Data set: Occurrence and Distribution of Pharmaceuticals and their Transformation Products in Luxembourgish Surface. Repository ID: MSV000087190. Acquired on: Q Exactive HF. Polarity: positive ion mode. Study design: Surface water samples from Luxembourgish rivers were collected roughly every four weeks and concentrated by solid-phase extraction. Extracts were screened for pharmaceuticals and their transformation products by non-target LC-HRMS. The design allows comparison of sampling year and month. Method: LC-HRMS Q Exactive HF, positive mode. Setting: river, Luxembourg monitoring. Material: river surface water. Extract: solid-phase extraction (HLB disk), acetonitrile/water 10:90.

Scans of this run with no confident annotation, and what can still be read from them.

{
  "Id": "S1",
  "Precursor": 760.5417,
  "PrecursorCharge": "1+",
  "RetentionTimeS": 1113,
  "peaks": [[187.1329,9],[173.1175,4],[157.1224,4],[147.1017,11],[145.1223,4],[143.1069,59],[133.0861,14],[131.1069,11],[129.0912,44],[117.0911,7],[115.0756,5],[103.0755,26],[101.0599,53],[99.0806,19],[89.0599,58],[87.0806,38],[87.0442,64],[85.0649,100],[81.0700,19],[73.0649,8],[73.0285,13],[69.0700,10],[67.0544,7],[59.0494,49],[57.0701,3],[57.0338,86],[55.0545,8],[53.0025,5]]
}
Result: Low-mass fragments fit 131.1069 C7H15O2+, 101.0599 C5H9O2+, 89.0599 C4H9O2+, 87.0442 C4H7O2+, 81.0700 C6H9+, 73.0285 C3H5O2+, 69.0700 C5H9+, 67.0544 C5H7+, 59.0494 C3H7O+, 57.0338 C3H5O+, 55.0545 C4H7+.

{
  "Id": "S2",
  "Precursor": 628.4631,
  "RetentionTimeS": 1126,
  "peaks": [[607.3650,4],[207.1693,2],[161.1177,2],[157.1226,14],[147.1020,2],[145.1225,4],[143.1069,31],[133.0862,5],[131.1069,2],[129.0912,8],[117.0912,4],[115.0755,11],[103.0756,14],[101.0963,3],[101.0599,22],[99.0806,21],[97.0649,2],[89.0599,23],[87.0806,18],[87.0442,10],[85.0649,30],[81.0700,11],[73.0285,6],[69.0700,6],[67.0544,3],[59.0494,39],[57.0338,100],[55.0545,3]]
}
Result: Likely formula C31H62O11 ([M+NH4]+, ion C31H66NO11+).
Fragment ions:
  m/z 57.0338 C3H5O+
  m/z 59.0494 C3H7O+
  m/z 69.0700 C5H9+
  m/z 73.0285 C3H5O2+
  m/z 81.0700 C6H9+
  m/z 85.0649 C5H9O+
  m/z 87.0442 C4H7O2+
  m/z 87.0806 C5H11O+
  m/z 89.0599 C4H9O2+
  m/z 99.0806 C6H11O+
  m/z 101.0599 C5H9O2+
  m/z 103.0756 C5H11O2+
  m/z 115.0755 C6H11O2+
  m/z 117.0912 C6H13O2+
  m/z 129.0912 C7H13O2+
  m/z 133.0862 C6H13O3+
  m/z 143.1069 C8H15O2+
  m/z 157.1226 C9H17O2+

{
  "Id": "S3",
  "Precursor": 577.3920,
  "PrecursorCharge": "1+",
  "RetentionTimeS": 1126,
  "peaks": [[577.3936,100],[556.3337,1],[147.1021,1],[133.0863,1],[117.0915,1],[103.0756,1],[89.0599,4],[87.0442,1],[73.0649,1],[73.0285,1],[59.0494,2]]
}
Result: Low-mass fragments fit 147.1021 C7H15O3+, 133.0863 C6H13O3+, 117.0915 C6H13O2+, 103.0756 C5H11O2+, 89.0599 C4H9O2+, 87.0442 C4H7O2+, 73.0649 C4H9O+, 73.0285 C3H5O2+, 59.0494 C3H7O+. Ranked ion formulas (unconfirmed): C30H57O10+ (90% of fragment height).

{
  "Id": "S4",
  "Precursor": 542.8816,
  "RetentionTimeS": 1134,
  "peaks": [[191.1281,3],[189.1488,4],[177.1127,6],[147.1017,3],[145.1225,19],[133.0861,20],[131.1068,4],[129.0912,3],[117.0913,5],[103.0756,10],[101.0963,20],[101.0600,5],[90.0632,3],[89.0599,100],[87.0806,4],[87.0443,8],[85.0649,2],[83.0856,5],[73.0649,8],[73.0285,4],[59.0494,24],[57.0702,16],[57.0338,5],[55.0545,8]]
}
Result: Low-mass fragments fit 103.0756 C5H11O2+, 101.0963 C6H13O+, 101.0600 C5H9O2+, 89.0599 C4H9O2+, 87.0443 C4H7O2+, 83.0856 C6H11+, 59.0494 C3H7O+, 57.0702 C4H9+, 55.0545 C4H7+.

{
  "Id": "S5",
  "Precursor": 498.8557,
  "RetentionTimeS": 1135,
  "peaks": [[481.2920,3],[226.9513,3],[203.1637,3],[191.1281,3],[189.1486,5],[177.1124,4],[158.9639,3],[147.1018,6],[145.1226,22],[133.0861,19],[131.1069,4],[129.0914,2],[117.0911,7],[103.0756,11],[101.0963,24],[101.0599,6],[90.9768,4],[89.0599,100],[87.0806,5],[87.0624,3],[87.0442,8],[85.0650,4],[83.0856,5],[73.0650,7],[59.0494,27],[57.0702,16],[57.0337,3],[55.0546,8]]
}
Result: Low-mass fragments fit 145.1226 C8H17O2+, 103.0756 C5H11O2+, 101.0963 C6H13O+, 89.0599 C4H9O2+, 87.0442 C4H7O2+, 73.0650 C4H9O+, 59.0494 C3H7O+, 57.0702 C4H9+, 55.0546 C4H7+.

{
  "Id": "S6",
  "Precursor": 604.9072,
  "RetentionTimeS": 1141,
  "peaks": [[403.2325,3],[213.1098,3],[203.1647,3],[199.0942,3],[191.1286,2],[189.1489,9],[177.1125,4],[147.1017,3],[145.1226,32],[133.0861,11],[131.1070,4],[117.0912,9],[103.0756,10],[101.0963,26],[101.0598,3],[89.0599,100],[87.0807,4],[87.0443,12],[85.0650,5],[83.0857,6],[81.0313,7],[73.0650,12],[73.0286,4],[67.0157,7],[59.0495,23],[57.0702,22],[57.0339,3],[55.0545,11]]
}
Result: Low-mass fragments fit 145.1226 C8H17O2+, 117.0912 C6H13O2+, 103.0756 C5H11O2+, 101.0963 C6H13O+, 89.0599 C4H9O2+, 87.0443 C4H7O2+, 83.0857 C6H11+, 73.0650 C4H9O+, 59.0495 C3H7O+, 57.0702 C4H9+, 55.0545 C4H7+.

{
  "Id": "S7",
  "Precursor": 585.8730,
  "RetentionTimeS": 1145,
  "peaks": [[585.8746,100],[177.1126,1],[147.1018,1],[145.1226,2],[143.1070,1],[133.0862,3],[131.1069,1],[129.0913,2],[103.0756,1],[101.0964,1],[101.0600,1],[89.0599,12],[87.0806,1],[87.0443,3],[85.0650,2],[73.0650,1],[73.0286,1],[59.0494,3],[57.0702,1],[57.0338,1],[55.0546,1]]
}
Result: Low-mass fragments fit 147.1018 C7H15O3+, 145.1226 C8H17O2+, 143.1070 C8H15O2+, 133.0862 C6H13O3+, 131.1069 C7H15O2+, 129.0913 C7H13O2+, 103.0756 C5H11O2+, 101.0964 C6H13O+, 101.0600 C5H9O2+, 89.0599 C4H9O2+, 87.0806 C5H11O+, 87.0443 C4H7O2+, 85.0650 C5H9O+, 73.0650 C4H9O+, 73.0286 C3H5O2+, 59.0494 C3H7O+, 57.0702 C4H9+, 57.0338 C3H5O+.

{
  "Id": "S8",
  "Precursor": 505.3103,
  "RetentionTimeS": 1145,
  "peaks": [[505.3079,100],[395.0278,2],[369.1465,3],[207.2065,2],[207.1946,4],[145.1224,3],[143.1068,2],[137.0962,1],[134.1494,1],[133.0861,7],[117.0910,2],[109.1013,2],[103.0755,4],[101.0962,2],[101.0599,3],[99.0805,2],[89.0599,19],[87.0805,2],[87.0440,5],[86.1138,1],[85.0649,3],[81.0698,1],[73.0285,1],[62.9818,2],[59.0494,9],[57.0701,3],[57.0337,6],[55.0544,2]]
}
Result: Low-mass fragments fit 109.1013 C8H13+, 89.0599 C4H9O2+, 87.0440 C4H7O2+, 81.0698 C6H9+, 73.0285 C3H5O2+, 59.0494 C3H7O+, 57.0701 C4H9+, 57.0337 C3H5O+, 55.0544 C4H7+.

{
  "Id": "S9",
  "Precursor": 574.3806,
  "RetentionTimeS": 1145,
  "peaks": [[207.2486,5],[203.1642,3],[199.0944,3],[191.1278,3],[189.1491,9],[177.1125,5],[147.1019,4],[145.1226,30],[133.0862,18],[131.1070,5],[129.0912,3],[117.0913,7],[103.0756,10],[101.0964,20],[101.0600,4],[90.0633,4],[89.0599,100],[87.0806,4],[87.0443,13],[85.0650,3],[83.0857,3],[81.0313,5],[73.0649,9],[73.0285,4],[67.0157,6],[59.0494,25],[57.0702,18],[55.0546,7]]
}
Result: Ion formula probably C26H56NO12+.
Fragment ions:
  m/z 55.0546 C4H7+
  m/z 57.0702 C4H9+
  m/z 59.0494 C3H7O+
  m/z 73.0285 C3H5O2+
  m/z 73.0649 C4H9O+
  m/z 87.0443 C4H7O2+
  m/z 89.0599 C4H9O2+
  m/z 101.0964 C6H13O+
  m/z 103.0756 C5H11O2+
  m/z 117.0913 C6H13O2+
  m/z 131.1070 C7H15O2+
  m/z 133.0862 C6H13O3+
  m/z 145.1226 C8H17O2+
  m/z 177.1125 C8H17O4+
  m/z 189.1491 C10H21O3+

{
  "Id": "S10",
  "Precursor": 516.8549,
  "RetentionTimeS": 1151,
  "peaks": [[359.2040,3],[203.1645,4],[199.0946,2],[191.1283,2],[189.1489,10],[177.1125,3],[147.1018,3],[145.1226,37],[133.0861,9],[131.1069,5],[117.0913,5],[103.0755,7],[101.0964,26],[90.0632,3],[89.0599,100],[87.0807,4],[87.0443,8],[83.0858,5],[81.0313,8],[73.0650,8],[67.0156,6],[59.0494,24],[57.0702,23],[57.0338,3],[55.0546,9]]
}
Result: Low-mass fragments fit 145.1226 C8H17O2+, 101.0964 C6H13O+, 89.0599 C4H9O2+, 87.0443 C4H7O2+, 83.0858 C6H11+, 73.0650 C4H9O+, 59.0494 C3H7O+, 57.0702 C4H9+, 55.0546 C4H7+.

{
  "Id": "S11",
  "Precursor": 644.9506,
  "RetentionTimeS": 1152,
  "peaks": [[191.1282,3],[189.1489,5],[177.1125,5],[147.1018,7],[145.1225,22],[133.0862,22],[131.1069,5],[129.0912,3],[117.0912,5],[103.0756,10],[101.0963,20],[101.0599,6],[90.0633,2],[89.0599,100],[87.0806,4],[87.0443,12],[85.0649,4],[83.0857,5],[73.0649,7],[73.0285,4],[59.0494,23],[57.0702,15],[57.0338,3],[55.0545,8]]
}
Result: Low-mass fragments fit 103.0756 C5H11O2+, 101.0963 C6H13O+, 101.0599 C5H9O2+, 89.0599 C4H9O2+, 87.0443 C4H7O2+, 59.0494 C3H7O+, 57.0702 C4H9+, 55.0545 C4H7+.

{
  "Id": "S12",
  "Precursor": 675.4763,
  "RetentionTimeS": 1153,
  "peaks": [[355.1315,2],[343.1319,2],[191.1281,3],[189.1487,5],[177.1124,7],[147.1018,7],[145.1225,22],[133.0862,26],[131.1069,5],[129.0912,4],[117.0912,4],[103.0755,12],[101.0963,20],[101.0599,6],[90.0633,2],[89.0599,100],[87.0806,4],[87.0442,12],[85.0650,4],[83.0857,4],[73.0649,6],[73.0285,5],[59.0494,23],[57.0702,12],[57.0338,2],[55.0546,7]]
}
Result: Low-mass fragments fit 103.0755 C5H11O2+, 101.0963 C6H13O+, 101.0599 C5H9O2+, 89.0599 C4H9O2+, 87.0442 C4H7O2+, 59.0494 C3H7O+, 57.0702 C4H9+, 55.0546 C4H7+.

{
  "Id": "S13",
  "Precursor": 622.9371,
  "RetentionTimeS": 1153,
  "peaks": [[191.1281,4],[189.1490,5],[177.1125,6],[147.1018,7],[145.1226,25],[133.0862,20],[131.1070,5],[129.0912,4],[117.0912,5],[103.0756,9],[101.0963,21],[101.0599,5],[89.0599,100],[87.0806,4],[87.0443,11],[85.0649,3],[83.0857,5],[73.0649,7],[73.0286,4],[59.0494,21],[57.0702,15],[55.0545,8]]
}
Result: Low-mass fragments fit 147.1018 C7H15O3+, 145.1226 C8H17O2+, 133.0862 C6H13O3+, 131.1070 C7H15O2+, 103.0756 C5H11O2+, 101.0963 C6H13O+, 89.0599 C4H9O2+, 87.0443 C4H7O2+, 83.0857 C6H11+, 73.0649 C4H9O+, 59.0494 C3H7O+, 57.0702 C4H9+, 55.0545 C4H7+.

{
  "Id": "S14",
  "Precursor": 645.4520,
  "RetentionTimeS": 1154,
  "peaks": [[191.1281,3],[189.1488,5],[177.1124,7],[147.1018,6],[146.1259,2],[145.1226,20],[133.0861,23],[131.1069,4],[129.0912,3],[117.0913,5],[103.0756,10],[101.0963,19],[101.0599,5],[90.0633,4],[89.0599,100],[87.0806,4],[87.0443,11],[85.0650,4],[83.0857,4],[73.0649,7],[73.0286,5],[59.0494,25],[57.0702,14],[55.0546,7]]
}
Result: Low-mass fragments fit 103.0756 C5H11O2+, 101.0963 C6H13O+, 101.0599 C5H9O2+, 89.0599 C4H9O2+, 87.0443 C4H7O2+, 73.0286 C3H5O2+, 59.0494 C3H7O+, 57.0702 C4H9+, 55.0546 C4H7+.

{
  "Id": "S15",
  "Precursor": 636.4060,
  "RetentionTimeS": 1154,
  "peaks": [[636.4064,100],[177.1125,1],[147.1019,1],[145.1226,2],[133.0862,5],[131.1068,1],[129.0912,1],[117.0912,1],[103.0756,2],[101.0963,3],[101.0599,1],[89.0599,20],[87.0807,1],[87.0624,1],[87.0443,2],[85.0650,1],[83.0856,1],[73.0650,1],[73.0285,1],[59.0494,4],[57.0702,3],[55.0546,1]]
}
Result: Low-mass fragments fit 147.1019 C7H15O3+, 145.1226 C8H17O2+, 103.0756 C5H11O2+, 101.0963 C6H13O+, 101.0599 C5H9O2+, 89.0599 C4H9O2+, 87.0443 C4H7O2+, 73.0650 C4H9O+, 73.0285 C3H5O2+, 59.0494 C3H7O+, 57.0702 C4H9+, 55.0546 C4H7+.

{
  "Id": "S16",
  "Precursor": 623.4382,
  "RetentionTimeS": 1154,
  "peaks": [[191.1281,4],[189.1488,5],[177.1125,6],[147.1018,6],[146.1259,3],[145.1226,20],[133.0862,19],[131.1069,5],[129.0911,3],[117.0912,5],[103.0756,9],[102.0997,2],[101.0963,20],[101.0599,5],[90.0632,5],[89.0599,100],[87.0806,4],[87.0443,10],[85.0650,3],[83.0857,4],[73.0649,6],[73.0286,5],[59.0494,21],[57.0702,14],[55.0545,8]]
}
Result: Low-mass fragments fit 145.1226 C8H17O2+, 103.0756 C5H11O2+, 101.0963 C6H13O+, 89.0599 C4H9O2+, 87.0443 C4H7O2+, 73.0649 C4H9O+, 59.0494 C3H7O+, 57.0702 C4H9+, 55.0545 C4H7+. Ranked ion formulas (unconfirmed): C33H59N4O7+ (97% of fragment height).

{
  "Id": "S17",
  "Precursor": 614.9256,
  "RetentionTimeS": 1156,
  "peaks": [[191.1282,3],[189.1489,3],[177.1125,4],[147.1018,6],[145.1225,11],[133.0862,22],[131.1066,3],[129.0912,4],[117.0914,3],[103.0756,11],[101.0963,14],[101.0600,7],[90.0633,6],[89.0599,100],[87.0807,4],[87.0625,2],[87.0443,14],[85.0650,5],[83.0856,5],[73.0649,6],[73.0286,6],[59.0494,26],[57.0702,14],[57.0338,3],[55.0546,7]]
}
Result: Low-mass fragments fit 103.0756 C5H11O2+, 101.0963 C6H13O+, 101.0600 C5H9O2+, 89.0599 C4H9O2+, 87.0443 C4H7O2+, 85.0650 C5H9O+, 73.0286 C3H5O2+, 59.0494 C3H7O+, 57.0702 C4H9+, 55.0546 C4H7+.

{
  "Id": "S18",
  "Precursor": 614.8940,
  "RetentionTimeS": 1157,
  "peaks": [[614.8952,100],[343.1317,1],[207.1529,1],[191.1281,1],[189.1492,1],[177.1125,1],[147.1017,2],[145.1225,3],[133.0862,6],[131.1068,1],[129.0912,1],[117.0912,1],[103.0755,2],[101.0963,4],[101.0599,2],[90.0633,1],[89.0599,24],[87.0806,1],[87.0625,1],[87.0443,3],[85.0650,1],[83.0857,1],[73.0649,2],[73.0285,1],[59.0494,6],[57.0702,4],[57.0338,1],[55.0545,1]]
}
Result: Low-mass fragments fit 133.0862 C6H13O3+, 101.0963 C6H13O+, 101.0599 C5H9O2+, 89.0599 C4H9O2+, 87.0443 C4H7O2+, 85.0650 C5H9O+, 73.0285 C3H5O2+, 59.0494 C3H7O+, 57.0702 C4H9+, 55.0545 C4H7+.

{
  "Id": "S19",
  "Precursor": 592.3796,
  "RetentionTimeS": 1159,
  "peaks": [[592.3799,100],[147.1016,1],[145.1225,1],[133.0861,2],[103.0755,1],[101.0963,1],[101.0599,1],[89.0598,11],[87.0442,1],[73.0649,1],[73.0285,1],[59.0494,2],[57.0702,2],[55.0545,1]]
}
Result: Low-mass fragments fit 101.0963 C6H13O+, 89.0598 C4H9O2+, 87.0442 C4H7O2+, 73.0285 C3H5O2+, 59.0494 C3H7O+, 57.0702 C4H9+, 55.0545 C4H7+.
